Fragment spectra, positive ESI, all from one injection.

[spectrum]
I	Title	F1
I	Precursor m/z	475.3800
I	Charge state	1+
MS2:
69.070/35.7 <C5H9+>
81.070/79.4 <C6H9+>
83.086/17.4 <C6H11+>
93.070/57.5 <C7H9+>
95.086/96.0 <C7H11+>
105.070/40.4 <C8H9+>
107.086/85.6 <C8H11+>
109.101/100.0 <C8H13+>
119.086/50.6 <C9H11+>
121.101/75.9 <C9H13+>
123.117/49.3 <C9H15+>
127.112/20.5 <C8H15O+>
133.101/46.5 <C10H13+>
135.117/68.9 <C10H15+>
145.101/26.2 <C11H13+>
147.117/63.9 <C11H15+>
149.133/38.7 <C11H17+>
159.117/39.2 <C12H15+>
161.133/34.9 <C12H17+>
163.148/23.4 <C12H19+>
165.091/27.6 <C10H13O2+>
173.132/32.5 <C13H17+>
175.148/34.3 <C13H19+>
187.148/24.2 <C14H19+>
189.164/23.3 <C14H21+>
197.081/40.2 <C10H13O4+>
201.164/17.5 <C15H21+>
215.180/24.4 <C16H23+>
Annotation: Ion C30H51O4+, likely [M+H]+ of C30H50O4; structure open. Likely class: Prenol lipids. tR 5.6 min.

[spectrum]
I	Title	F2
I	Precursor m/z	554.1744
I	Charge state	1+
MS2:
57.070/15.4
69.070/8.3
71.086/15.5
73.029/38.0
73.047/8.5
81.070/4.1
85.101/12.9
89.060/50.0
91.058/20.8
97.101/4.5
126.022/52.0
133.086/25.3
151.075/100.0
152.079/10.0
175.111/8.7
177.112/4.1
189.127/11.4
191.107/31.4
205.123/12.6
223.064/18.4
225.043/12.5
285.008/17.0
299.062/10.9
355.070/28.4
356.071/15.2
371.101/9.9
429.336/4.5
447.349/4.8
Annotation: By mass alone: 89.060 C4H9O2+, 85.101 C6H13+, 73.029 C3H5O2+, 71.086 C5H11+, 69.070 C5H9+, 57.070 C4H9+. No formula scored well. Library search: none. tR 5.7 min.

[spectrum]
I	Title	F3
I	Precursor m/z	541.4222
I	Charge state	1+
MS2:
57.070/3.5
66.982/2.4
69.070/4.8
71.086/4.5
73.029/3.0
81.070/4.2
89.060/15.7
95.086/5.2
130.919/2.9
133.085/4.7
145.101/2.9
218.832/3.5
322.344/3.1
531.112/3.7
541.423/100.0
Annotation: By mass alone: 145.101 C11H13+, 95.086 C7H11+, 89.060 C4H9O2+, 81.070 C6H9+, 73.029 C3H5O2+, 71.086 C5H11+, 69.070 C5H9+, 57.070 C4H9+. No formula scored well. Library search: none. tR 5.8 min.

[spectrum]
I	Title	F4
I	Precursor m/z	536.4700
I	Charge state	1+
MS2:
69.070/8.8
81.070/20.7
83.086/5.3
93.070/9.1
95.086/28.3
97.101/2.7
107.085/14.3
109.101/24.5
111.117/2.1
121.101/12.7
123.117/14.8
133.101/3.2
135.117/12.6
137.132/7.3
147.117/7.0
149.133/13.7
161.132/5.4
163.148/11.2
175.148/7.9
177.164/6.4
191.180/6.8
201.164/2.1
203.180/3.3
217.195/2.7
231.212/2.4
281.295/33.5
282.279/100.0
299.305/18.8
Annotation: By mass alone: 163.148 C12H19+, 161.132 C12H17+, 149.133 C11H17+, 147.117 C11H15+, 137.132 C10H17+, 135.117 C10H15+, 123.117 C9H15+, 121.101 C9H13+, 109.101 C8H13+, 107.085 C8H11+, 95.086 C7H11+, 93.070 C7H9+, 83.086 C6H11+, 81.070 C6H9+, 69.070 C5H9+. No formula scored well. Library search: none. tR 5.8 min.

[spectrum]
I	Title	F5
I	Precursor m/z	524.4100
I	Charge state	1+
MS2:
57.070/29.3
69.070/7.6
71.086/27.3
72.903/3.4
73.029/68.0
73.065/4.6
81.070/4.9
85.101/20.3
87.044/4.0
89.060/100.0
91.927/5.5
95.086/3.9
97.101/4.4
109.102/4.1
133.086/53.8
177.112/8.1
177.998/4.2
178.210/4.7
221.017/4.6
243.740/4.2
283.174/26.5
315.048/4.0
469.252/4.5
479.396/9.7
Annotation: By mass alone: 89.060 C4H9O2+, 85.101 C6H13+, 73.029 C3H5O2+, 71.086 C5H11+, 69.070 C5H9+, 57.070 C4H9+. No formula scored well. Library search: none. tR 5.8 min.

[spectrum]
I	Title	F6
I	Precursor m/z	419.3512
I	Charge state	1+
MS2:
57.070/2.8
89.060/3.3
115.075/5.3 <C6H11O2+>
130.156/2.7
141.054/6.6 <C7H9O3+>
153.055/100.0 <C8H9O3+>
154.058/10.7
183.115/3.0
247.216/3.0
259.719/2.7
353.857/3.1
419.352/34.8 <precursor>
Annotation: Ion C27H47O3+, likely [M+H]+ of C27H46O3; structure open. tR 5.9 min.
Chance of each structure for C27H46O3 [M+H]+: CCCCCCCCCCCCCCCCCCCCC1=CC(=O)C=C(OC)C1=O (in silico), p=8%; COc1c(O)cc(O)cc1CCC(C)CCCC(C)CCCC(C)CCC=C(C)C, p=4%; something else, p=88%

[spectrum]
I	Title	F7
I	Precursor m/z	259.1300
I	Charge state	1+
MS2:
55.958/8.5
66.034/30.7 <C4H4N+>
67.030/32.2 <C3H3N2+>
101.120/7.5
107.060/87.0 <C6H7N2+>
134.072/27.2 <C7H8N3+>
163.965/7.5
212.107/10.1
218.104/13.5 <C10H12N5O+ (loss of C2H3N)>
241.095/10.2 <C12H11N5O+•>
259.132/100.0 <precursor>
Annotation: Tentative composition C12H15N6O+. tR 6.0 min.

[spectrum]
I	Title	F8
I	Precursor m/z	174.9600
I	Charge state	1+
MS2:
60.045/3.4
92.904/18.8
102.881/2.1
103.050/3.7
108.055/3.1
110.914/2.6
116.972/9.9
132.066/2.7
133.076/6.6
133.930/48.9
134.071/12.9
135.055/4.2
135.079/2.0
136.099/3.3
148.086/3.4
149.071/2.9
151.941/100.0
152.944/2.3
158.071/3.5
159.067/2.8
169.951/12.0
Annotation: Likely inorganic or metal-containing ion. tR 6.2 min.

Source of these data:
Source: Mus musculus
Instrument: Q Exactive
Study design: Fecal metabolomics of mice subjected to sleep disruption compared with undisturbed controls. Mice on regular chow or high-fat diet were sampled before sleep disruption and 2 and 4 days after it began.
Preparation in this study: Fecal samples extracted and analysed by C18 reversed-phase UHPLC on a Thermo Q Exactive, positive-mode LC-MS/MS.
This injection: latitude and longitude as deposited: 42.06 N, 87.67 W; medium: high-fat diet; material: feces; time: before sleep disruption; treatment: control (no sleep disruption); method: C18 RP UHPLC, Q Exactive, positive mode; strain: C57BL/6N
Data set: ONR MouseStudy
MassIVE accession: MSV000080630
